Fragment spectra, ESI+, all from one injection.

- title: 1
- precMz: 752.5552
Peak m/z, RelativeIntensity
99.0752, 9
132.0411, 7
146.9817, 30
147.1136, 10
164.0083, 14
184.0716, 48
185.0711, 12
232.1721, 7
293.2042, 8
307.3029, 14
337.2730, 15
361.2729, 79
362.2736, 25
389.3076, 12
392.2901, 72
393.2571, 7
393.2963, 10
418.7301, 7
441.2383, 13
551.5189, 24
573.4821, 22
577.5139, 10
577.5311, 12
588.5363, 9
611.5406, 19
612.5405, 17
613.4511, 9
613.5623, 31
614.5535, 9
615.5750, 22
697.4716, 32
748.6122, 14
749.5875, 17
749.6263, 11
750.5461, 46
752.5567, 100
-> Tentative composition C41H80NNaO7P+. This ion alone may not settle the call. Confidence 0.87. Elutes at 11.6 min.
Assigned peaks: 132.0411 = C6H7NNaO+ | 146.9817 = C2H5NaO4P+ | 164.0083 = C2H8NNaO4P+ | 441.2383 = C21H39NaO6P+ | 612.5405 = C35H76NNaO3P+ | 613.4511 = C33H67NaO6P+ | 614.5535 = C40H72NO3+ | 752.5567 = C41H80NNaO7P+ precursor

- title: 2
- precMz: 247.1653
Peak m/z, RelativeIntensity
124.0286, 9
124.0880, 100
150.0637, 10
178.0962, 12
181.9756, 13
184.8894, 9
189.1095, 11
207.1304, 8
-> Tentative composition C12H19N6+. This scan alone may not settle the call. Confidence 0.90. Elutes at 11.7 min.
Assigned peaks: 124.0880 = C6H10N3+

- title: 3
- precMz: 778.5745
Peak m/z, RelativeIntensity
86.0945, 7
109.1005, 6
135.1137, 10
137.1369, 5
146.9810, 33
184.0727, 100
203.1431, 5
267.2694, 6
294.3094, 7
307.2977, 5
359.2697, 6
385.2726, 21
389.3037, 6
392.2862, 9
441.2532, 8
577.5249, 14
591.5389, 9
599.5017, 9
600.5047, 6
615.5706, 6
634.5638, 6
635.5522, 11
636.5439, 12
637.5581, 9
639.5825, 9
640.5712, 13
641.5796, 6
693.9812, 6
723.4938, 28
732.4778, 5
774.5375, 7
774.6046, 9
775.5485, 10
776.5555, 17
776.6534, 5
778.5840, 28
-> Tentative composition C45H81NO7P+. Confidence 0.75. Elutes at 11.7 min.
Assigned peaks: 109.1005 = C8H13+ | 184.0727 = C5H15NO4P+ | 203.1431 = C14H19O+ | 267.2694 = C18H35O+ | 307.2977 = C21H39O+ | 389.3037 = C25H41O3+ | 599.5017 = C39H67O4+ | 615.5706 = C41H75O3+ | 635.5522 = C40H76O3P+ | 636.5439 = C39H75NO3P+ | 637.5581 = C43H73O3+

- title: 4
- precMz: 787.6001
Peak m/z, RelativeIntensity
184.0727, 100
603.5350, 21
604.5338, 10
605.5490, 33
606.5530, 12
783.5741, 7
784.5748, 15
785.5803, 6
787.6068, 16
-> Tentative composition C44H85NO8P+. What was isolated is the M+1 isotope of that ion. Confidence 0.66. Elutes at 11.9 min.

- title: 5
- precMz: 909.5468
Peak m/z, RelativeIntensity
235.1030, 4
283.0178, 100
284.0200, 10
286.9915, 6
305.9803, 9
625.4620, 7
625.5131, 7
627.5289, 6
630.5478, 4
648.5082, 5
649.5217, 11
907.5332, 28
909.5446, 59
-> Likely the lipid PI 38:4 (C47H83O13P, [M+Na]+). Confidence 0.75. Elutes at 12.0 min.
Assigned peaks: 283.0178 = C6H13NaO9P+ | 286.9915 = C8H9NaO8P+ | 909.5446 = C47H83NaO13P+ precursor

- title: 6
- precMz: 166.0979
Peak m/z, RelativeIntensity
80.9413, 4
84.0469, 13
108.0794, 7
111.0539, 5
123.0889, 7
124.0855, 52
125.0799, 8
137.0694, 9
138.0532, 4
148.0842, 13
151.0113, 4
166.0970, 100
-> C8H12N3O+; most likely C8H11N3O as [M+H]+. No structure assigned. This scan alone may not settle the call. Confidence 0.85. Elutes at 12.2 min.
Assigned peaks: 108.0794 = C7H10N+ loss of CH2N2O | 111.0539 = C5H7N2O+ loss of C3H5N | 124.0855 = C6H10N3+ loss of C2H2O | 137.0694 = C7H9N2O+ loss of CH3N | 166.0970 = C8H12N3O+ precursor

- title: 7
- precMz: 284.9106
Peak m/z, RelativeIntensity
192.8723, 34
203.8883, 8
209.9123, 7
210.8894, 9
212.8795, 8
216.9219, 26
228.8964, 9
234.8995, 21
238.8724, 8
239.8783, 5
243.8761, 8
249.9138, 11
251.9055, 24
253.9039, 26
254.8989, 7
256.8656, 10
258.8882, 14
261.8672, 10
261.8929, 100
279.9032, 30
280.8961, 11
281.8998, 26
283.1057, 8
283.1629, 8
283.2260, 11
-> Likely inorganic or metal-containing ion. This scan alone may not settle the call. Confidence 0.73. Elutes at 12.3 min.

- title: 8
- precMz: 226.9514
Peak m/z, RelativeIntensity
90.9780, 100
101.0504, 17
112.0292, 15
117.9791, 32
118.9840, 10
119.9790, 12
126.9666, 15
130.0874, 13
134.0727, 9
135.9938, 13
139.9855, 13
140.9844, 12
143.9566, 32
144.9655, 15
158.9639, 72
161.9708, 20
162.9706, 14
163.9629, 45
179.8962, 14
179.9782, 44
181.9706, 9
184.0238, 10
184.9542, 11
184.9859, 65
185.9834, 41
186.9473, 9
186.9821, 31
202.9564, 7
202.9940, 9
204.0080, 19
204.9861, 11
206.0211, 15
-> Likely inorganic or metal-containing ion. This scan alone may not settle the call. Confidence 0.77. Elutes at 12.4 min.

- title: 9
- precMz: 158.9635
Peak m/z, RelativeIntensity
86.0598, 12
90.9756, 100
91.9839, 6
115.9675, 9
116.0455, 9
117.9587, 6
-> Likely inorganic or metal-containing ion. Confidence 0.80. Elutes at 12.4 min.

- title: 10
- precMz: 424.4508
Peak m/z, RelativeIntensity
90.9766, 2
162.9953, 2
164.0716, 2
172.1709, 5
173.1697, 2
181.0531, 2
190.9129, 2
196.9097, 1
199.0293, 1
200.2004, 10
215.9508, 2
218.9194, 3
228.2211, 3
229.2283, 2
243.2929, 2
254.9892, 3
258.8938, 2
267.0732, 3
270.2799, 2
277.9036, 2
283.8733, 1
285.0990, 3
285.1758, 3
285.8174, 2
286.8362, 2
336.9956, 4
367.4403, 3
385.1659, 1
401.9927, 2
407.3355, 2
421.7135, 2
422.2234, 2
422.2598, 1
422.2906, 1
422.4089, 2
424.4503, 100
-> Tentative composition C28H58NO+. Elutes at 12.5 min.

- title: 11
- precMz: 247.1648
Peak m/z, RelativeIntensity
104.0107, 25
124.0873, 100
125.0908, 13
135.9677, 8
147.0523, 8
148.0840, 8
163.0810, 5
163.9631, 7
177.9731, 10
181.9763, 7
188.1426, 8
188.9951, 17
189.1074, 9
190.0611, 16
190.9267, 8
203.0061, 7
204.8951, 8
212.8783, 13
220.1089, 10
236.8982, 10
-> Tentative composition C11H23N2O4+. Confidence 0.64. Elutes at 12.6 min.

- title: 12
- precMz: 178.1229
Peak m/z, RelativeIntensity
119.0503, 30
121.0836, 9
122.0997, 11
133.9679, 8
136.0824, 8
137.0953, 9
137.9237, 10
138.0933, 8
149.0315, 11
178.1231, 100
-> Tentative composition C11H16NO+. Elutes at 12.6 min.

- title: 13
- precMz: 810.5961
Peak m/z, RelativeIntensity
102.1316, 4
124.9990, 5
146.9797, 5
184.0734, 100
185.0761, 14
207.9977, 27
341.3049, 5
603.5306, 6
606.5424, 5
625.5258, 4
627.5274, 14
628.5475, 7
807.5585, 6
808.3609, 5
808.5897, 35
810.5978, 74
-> C46H85NO8P+; most likely C46H84NO8P as [M+H]+. No structure assigned. Likely class: Glycerophospholipids. Confidence 0.82. Elutes at 12.7 min.
Assigned peaks: 124.9990 = C2H6O4P+ | 184.0734 = C5H15NO4P+ | 341.3049 = C21H41O3+ | 603.5306 = C39H71O4+ | 606.5424 = C38H72NO4+ | 810.5978 = C46H85NO8P+ precursor

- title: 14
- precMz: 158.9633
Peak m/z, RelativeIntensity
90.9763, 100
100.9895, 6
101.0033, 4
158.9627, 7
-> Reads as salt cluster ion (C2H2O4Na3+). This scan alone may not settle the call. Confidence 0.93. Elutes at 13.0 min.

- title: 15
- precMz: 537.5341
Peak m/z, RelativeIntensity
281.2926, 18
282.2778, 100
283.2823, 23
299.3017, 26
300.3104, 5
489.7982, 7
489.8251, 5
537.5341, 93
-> [M+H]+ of C34H68N2O2; a weak lead is N-[2-(hexadecanoylamino)ethyl]hexadecanamide, CCCCCCCCCCCCCCCC(=O)NCCNC(=O)CCCCCCCCCCCCCCC or something close to it. This scan alone may not settle the call. Confidence 0.67. Elutes at 13.0 min.
Assigned peaks: 281.2926 = C18H37N2+ | 282.2778 = C18H36NO+ | 537.5341 = C34H69N2O2+ precursor
Structure candidates for C34H68N2O2 [M+H]+, most likely first: N-[2-(hexadecanoylamino)ethyl]hexadecanamide, CCCCCCCCCCCCCCCC(=O)NCCNC(=O)CCCCCCCCCCCCCCC 67% | not listed 33%

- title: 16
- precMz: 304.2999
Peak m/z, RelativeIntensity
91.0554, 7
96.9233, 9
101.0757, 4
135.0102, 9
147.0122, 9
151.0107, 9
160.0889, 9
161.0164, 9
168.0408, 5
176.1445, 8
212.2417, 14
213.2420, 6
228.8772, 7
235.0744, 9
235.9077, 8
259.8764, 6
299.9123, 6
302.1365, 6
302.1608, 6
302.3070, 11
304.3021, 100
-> The ion is C21H38N+. This scan alone may not settle the call. Elutes at 13.1 min.

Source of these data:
MS platform: maXis
Study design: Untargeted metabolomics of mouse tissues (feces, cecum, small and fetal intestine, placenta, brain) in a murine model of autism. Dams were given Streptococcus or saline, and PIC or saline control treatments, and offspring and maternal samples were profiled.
Run type: blank
Data set: CalTech murine model autism study
